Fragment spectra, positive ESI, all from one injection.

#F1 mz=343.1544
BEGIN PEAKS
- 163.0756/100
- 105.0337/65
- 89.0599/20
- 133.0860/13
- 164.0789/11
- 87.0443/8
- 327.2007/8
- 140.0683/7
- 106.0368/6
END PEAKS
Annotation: Tentatively Di(propylene glycol) dibenzoate, CC(COCC(C)OC(=O)c1ccccc1)OC(=O)c1ccccc1 (C20H22O5, [M+H]+). Likely class: Benzene and substituted derivatives. Eluted at 1.3 min.
Peak formulas, by exact mass: 163.0756 C10H11O2+; 105.0337 C7H5O+; 87.0443 C4H7O2+
Structure candidates for C20H22O5 [M+H]+, most likely first: Di(propylene glycol) dibenzoate, CC(COCC(C)OC(=O)c1ccccc1)OC(=O)c1ccccc1, p=0.59; 2-(2-benzoyloxypropoxy)propyl benzoate, CC(COC(=O)c1ccccc1)OCC(C)OC(=O)c1ccccc1, p=0.11; 3-(3-benzoyloxypropoxy)propyl benzoate, O=C(OCCCOCCCOC(=O)c1ccccc1)c1ccccc1, p=0.10; 2-(1-benzoyloxypropan-2-yloxy)propyl benzoate, CC(COC(=O)c1ccccc1)OC(C)COC(=O)c1ccccc1, p=0.09; not listed, p=0.11

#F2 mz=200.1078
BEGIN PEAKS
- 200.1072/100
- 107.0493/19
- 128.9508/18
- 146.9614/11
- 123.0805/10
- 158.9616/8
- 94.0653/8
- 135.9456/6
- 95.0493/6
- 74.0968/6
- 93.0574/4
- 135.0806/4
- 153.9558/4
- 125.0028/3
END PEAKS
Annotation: Ion C13H14NO+, likely [M+H]+ of C13H13NO; structure open. Eluted at 1.3 min.

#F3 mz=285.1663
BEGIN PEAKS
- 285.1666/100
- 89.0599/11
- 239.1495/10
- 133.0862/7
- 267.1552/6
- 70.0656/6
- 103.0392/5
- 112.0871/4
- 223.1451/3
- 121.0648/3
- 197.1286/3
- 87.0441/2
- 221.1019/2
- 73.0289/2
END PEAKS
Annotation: Neutral losses: H2O to 267.1552. Formula candidates: C10H25N2O7+ (score 0.82, explains 77%). Top candidate: [M+H]+ of C10H24N2O7. Assuming C10H25N2O7+: fragment formulas: 267.1552 C10H23N2O6+, 221.1019 C9H17O6+, 133.0862 C6H13O3+, 121.0648 C8H9O+, 103.0392 C4H7O3+, 89.0599 C4H9O2+, 87.0441 C4H7O2+, 73.0289 C3H5O2+, 70.0656 C4H8N+. Eluted at 1.3 min.

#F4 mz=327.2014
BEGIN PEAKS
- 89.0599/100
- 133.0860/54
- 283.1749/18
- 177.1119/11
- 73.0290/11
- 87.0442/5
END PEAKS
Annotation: Tentatively heptaethylene glycol, OCCOCCOCCOCCOCCOCCOCCO (C14H30O8, [M+H]+). Likely class: Organooxygen compounds. Eluted at 1.3 min.
Peak formulas, by exact mass: 283.1749 C12H27O7+; 177.1119 C8H17O4+; 133.0860 C6H13O3+; 89.0599 C4H9O2+; 87.0442 C4H7O2+; 73.0290 C3H5O2+
Structure candidates for C14H30O8 [M+H]+, most likely first: heptaethylene glycol, OCCOCCOCCOCCOCCOCCOCCO, p=0.59; not listed, p=0.41

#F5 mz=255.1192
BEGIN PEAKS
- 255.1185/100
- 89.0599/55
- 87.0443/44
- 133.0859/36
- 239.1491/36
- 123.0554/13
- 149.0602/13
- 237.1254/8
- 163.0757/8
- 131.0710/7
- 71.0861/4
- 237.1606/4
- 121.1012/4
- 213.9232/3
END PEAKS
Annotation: By mass alone: 131.0710 C6H11O3+, 89.0599 C4H9O2+, 87.0443 C4H7O2+, 71.0861 C5H11+. Often a marker: 89.0599 (polyethylene glycol unit); isomers are possible. Eluted at 1.3 min.

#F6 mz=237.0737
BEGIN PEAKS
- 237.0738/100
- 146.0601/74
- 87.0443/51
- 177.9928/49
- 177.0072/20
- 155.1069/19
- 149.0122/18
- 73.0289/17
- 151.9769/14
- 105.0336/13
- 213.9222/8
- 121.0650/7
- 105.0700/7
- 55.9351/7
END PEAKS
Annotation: Ion formula probably C10H14NaO5+. This scan alone may not settle the call. Eluted at 1.3 min.

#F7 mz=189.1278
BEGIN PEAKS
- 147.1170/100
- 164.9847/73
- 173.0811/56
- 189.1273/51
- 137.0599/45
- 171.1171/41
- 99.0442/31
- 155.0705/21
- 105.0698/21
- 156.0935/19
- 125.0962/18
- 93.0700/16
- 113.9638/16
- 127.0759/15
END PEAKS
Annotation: Ion formula probably C13H17O+. Some main peaks are unassigned, so the spectrum may be mixed. Eluted at 1.3 min.

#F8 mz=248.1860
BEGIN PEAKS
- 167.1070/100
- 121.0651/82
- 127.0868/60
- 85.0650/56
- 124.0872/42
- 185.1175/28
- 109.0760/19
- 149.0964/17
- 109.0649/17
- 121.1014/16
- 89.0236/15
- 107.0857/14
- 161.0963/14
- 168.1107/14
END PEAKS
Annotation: Ion formula probably C12H26NO4+. Eluted at 1.3 min.
Peak formulas, by exact mass: 185.1175 C10H17O3+; 167.1070 C10H15O2+; 149.0964 C10H13O+; 121.1014 C9H13+; 121.0651 C8H9O+; 109.0649 C7H9O+; 107.0857 C8H11+; 89.0236 C3H5O3+; 85.0650 C5H9O+

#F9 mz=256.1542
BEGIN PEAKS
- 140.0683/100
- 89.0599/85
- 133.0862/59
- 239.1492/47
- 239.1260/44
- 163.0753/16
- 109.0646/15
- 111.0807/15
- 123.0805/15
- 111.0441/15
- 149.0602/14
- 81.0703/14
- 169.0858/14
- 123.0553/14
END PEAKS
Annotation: Ion formula probably C13H22NO4+. This ion alone may not settle the call. Eluted at 1.3 min.
Peak formulas, by exact mass: 169.0858 C9H13O3+; 163.0753 C10H11O2+; 133.0862 C6H13O3+; 123.0805 C8H11O+; 111.0807 C7H11O+; 111.0441 C6H7O2+; 109.0646 C7H9O+; 89.0599 C4H9O2+; 81.0703 C6H9+

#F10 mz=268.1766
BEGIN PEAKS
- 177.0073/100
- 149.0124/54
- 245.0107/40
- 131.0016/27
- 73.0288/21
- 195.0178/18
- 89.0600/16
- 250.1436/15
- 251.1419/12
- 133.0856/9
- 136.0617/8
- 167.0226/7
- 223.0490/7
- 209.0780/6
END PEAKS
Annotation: Ion formula probably C11H26NO6+. This scan alone may not settle the call. Some main peaks are unassigned, so the spectrum may be mixed. Eluted at 1.3 min.

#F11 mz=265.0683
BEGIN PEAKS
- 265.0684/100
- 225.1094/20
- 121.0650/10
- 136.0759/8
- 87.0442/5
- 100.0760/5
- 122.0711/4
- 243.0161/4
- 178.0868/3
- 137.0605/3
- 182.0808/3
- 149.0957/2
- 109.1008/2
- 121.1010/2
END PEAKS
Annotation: Ion formula probably C11H14NaO6+. This scan alone may not settle the call. Eluted at 1.3 min.

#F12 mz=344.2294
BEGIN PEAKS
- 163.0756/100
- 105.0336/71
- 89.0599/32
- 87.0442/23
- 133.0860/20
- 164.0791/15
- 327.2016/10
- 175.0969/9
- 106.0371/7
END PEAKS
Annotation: Likely heptaethylene glycol, OCCOCCOCCOCCOCCOCCOCCO (C14H30O8, [M+NH4]+). Likely class: Organooxygen compounds. Eluted at 1.4 min.
Peak formulas, by exact mass: 327.2016 C14H31O8+; 175.0969 C8H15O4+; 163.0756 C10H11O2+; 133.0860 C6H13O3+ (piece *CCOCCOCCO); 105.0336 C7H5O+; 89.0599 C4H9O2+ (piece *CCOCCO); 87.0442 C4H7O2+
Structure candidates for C14H30O8 [M+NH4]+, most likely first: heptaethylene glycol, OCCOCCOCCOCCOCCOCCOCCO, p=0.73; not listed, p=0.27

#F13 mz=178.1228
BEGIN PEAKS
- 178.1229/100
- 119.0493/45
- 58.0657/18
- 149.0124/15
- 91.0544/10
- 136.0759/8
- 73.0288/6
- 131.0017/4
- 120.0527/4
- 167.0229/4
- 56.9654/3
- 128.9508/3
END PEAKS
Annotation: Ion C11H16NO+, likely [M]+ of C11H16NO; structure open. Eluted at 1.4 min.
Peak formulas, by exact mass: 178.1229 C11H16NO+ (precursor); 136.0759 C8H10NO+; 119.0493 C8H7O+; 91.0544 C7H7+; 58.0657 C3H8N+
Structure candidates for C11H16NO [M]+, most likely first: trimethyl(phenacyl)azanium, C[N+](C)(C)CC(=O)c1ccccc1, p=0.51; not listed, p=0.49

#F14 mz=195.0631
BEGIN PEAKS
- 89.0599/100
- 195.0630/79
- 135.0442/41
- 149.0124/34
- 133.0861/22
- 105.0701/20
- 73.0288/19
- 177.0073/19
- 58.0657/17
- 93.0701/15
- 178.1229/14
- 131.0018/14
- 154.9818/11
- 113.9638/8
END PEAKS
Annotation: Ion formula probably C8H12NaO4+. Eluted at 1.4 min.
Peak formulas, by exact mass: 195.0630 C8H12NaO4+ (precursor); 135.0442 C8H7O2+; 93.0701 C7H9+; 89.0599 C4H9O2+; 73.0288 C3H5O2+

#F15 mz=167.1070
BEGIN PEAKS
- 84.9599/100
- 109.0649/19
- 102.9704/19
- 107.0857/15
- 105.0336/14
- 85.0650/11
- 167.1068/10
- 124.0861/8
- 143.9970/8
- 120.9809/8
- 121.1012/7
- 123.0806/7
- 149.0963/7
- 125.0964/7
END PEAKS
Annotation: Ion C10H15O2+, likely [M+H]+ of C10H14O2; structure open. Some main peaks are unassigned, so the spectrum may be mixed. Eluted at 1.4 min.

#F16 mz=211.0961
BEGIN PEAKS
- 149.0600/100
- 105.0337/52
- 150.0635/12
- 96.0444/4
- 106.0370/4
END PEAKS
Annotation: [M+H]+ of C11H14O4; a weak lead is 2-(2-Hydroxyethoxy)ethyl benzoate, O=C(OCCOCCO)c1ccccc1 or something close to it. Likely class: Benzene and substituted derivatives. Eluted at 1.4 min.
Peak formulas, by exact mass: 149.0600 C9H9O2+; 105.0337 C7H5O+
Structure candidates for C11H14O4 [M+H]+, most likely first: 2-(2-Hydroxyethoxy)ethyl benzoate, O=C(OCCOCCO)c1ccccc1, p=0.44; not listed, p=0.56

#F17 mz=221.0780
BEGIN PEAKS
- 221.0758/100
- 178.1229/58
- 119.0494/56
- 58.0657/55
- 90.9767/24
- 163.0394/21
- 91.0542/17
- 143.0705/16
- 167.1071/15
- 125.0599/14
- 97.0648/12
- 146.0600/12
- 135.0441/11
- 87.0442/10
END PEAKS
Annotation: By mass alone: 143.0705 C7H11O3+, 125.0599 C7H9O2+, 91.0542 C7H7+, 87.0442 C4H7O2+, 58.0657 C3H8N+. Often a marker: 91.0542 (benzyl or tropylium); isomers are possible. Eluted at 1.4 min.

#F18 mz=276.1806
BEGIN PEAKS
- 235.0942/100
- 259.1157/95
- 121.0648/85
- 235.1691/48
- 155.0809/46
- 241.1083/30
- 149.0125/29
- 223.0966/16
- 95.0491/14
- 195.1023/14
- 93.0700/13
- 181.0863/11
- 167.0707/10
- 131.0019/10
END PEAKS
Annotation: Composition C13H26NO5+; not identified further. This scan alone may not settle the call. Some main peaks are unassigned, so the spectrum may be mixed. Eluted at 1.4 min.

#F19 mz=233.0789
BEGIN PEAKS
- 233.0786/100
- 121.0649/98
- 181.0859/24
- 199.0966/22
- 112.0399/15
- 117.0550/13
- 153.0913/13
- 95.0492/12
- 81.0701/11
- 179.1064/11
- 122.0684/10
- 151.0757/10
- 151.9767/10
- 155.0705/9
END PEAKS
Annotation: Ion formula probably C11H14NaO4+. This scan alone may not settle the call. Eluted at 1.4 min.
Peak formulas, by exact mass: 233.0786 C11H14NaO4+ (precursor); 181.0859 C10H13O3+; 155.0705 C8H11O3+; 153.0913 C9H13O2+; 151.0757 C9H11O2+; 121.0649 C8H9O+; 117.0550 C5H9O3+; 95.0492 C6H7O+; 81.0701 C6H9+

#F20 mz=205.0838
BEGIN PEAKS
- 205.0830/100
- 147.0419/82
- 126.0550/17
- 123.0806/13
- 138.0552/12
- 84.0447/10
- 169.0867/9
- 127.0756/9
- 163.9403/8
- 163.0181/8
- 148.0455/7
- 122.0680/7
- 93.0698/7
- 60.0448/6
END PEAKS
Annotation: Ion formula probably C10H14NaO3+. Eluted at 1.4 min.
Peak formulas, by exact mass: 205.0830 C10H14NaO3+ (precursor); 169.0867 C9H13O3+; 147.0419 C7H8NaO2+; 127.0756 C7H11O2+; 123.0806 C8H11O+; 93.0698 C7H9+
Structure candidates for C10H14O3 [M+Na]+, most likely first: 2,2,6-trimethyl-7,7a-dihydro-3aH-1,3-benzodioxol-4-one, CC1=CC(=O)C2OC(C)(C)OC2C1, p=0.05; 2,2-dimethyl-4,4a,8,8a-tetrahydro-1,3-benzodioxin-5-one, CC1(C)OCC2C(=O)C=CCC2O1, p=0.04; 2,2,3a-trimethyl-4,7a-dihydro-1,3-benzodioxol-5-one, CC1(C)OC2C=CC(=O)CC2(C)O1, p=0.03; not listed, p=0.88

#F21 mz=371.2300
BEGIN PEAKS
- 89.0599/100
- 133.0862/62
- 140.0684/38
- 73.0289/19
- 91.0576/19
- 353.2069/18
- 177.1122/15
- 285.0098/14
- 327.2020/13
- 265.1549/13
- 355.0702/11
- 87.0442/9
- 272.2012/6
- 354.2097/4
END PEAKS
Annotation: [M+H]+ of C16H34O9; probably Octaethylene glycol, OCCOCCOCCOCCOCCOCCOCCOCCO or a near isomer. Likely class: Organooxygen compounds. Eluted at 1.4 min.
Peak formulas, by exact mass: 327.2020 C14H31O8+; 177.1122 C8H17O4+; 133.0862 C6H13O3+; 89.0599 C4H9O2+; 87.0442 C4H7O2+; 73.0289 C3H5O2+
Structure candidates for C16H34O9 [M+H]+, most likely first: Octaethylene glycol, OCCOCCOCCOCCOCCOCCOCCOCCO, p=0.50; not listed, p=0.50

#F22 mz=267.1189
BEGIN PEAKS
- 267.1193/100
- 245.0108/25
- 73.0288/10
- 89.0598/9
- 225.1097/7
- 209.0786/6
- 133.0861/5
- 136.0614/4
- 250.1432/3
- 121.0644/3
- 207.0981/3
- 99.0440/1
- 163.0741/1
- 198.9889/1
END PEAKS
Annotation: Ion formula probably C12H20NaO5+. This scan alone may not settle the call. Eluted at 1.4 min.
Peak formulas, by exact mass: 267.1193 C12H20NaO5+ (precursor); 225.1097 C10H18NaO4+; 209.0786 C9H14NaO4+; 163.0741 C8H12NaO2+; 133.0861 C6H13O3+; 121.0644 C8H9O+; 99.0440 C5H7O2+; 89.0598 C4H9O2+; 73.0288 C3H5O2+

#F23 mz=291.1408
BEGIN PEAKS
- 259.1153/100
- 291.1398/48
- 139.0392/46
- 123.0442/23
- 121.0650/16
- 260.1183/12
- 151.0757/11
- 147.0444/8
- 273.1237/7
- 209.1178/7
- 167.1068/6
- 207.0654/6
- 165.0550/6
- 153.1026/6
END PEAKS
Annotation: Neutral losses: CH4O to 259.1153. By mass alone: 121.0650 C8H9O+. Eluted at 1.4 min.

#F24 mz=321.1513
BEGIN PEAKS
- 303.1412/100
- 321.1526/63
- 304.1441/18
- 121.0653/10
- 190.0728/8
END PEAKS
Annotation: Neutral losses: H2O to 303.1412. By mass alone: 121.0653 C8H9O+. Eluted at 1.4 min.

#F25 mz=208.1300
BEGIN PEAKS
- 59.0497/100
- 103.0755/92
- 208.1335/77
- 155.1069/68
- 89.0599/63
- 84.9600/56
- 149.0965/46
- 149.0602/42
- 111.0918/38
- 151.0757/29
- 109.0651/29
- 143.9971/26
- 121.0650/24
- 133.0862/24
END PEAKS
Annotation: By mass alone: 155.1069 C9H15O2+, 133.0862 C6H13O3+, 103.0755 C5H11O2+, 89.0599 C4H9O2+, 59.0497 C3H7O+. Often a marker: 133.0862 (polyethylene glycol unit), 89.0599 (polyethylene glycol unit); isomers are possible. Eluted at 1.4 min.

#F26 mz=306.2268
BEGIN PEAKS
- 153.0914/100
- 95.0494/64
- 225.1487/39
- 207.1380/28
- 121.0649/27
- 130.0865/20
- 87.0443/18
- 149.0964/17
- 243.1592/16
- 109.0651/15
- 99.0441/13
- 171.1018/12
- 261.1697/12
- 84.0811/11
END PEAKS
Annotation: Ion formula probably C15H32NO5+. Eluted at 1.5 min.
Peak formulas, by exact mass: 261.1697 C13H25O5+; 243.1592 C13H23O4+; 225.1487 C13H21O3+; 207.1380 C13H19O2+; 153.0914 C9H13O2+; 149.0964 C10H13O+; 121.0649 C8H9O+; 109.0651 C7H9O+; 99.0441 C5H7O2+; 95.0494 C6H7O+; 87.0443 C4H7O2+

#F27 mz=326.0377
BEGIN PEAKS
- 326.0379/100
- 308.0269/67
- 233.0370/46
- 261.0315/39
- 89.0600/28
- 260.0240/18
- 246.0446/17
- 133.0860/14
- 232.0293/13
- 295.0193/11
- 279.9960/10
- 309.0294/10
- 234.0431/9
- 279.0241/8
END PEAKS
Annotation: Likely Urothion, CSc1c(C(O)CO)sc2nc3nc(N)[nH]c(=O)c3nc12 (C11H11N5O3S2, [M+H]+). Eluted at 1.5 min.
Peak formulas, by exact mass: 326.0379 C11H12N5O3S2+ (precursor); 308.0269 C11H10N5O2S2+; 295.0193 C10H9N5O2S2+•; 279.9960 C9H6N5O2S2+; 279.0241 C10H9N5OS2+•; 261.0315 C10H7N5O2S+•; 260.0240 C10H6N5O2S+; 246.0446 C10H8N5OS+; 232.0293 C9H6N5OS+
Structure candidates for C11H11N5O3S2 [M+H]+, most likely first: Urothion, CSc1c(C(O)CO)sc2nc3nc(N)[nH]c(=O)c3nc12, p=0.74; not listed, p=0.26

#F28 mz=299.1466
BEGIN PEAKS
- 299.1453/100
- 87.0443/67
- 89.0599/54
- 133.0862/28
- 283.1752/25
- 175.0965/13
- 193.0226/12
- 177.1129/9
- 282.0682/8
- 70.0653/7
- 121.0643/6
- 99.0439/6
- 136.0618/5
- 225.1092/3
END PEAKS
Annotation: By mass alone: 133.0862 C6H13O3+, 89.0599 C4H9O2+, 87.0443 C4H7O2+, 70.0653 C4H8N+. Often a marker: 133.0862 (polyethylene glycol unit), 89.0599 (polyethylene glycol unit); isomers are possible. Eluted at 1.5 min.

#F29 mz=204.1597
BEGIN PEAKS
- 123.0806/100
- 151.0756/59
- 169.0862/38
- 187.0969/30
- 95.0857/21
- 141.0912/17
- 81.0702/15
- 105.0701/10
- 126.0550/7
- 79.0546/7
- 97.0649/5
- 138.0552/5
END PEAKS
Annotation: Ion C10H22NO3+, likely [M+NH4]+ of C10H18O3; structure open. Eluted at 1.5 min.
Peak formulas, by exact mass: 141.0912 C8H13O2+; 123.0806 C8H11O+; 105.0701 C8H9+; 97.0649 C6H9O+; 95.0857 C7H11+; 81.0702 C6H9+; 79.0546 C6H7+

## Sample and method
Sample origin: Homo sapiens
Instrument: Q Exactive
Time: day 7
Material: feces
Extract: ethanol-water (9:1)
Method: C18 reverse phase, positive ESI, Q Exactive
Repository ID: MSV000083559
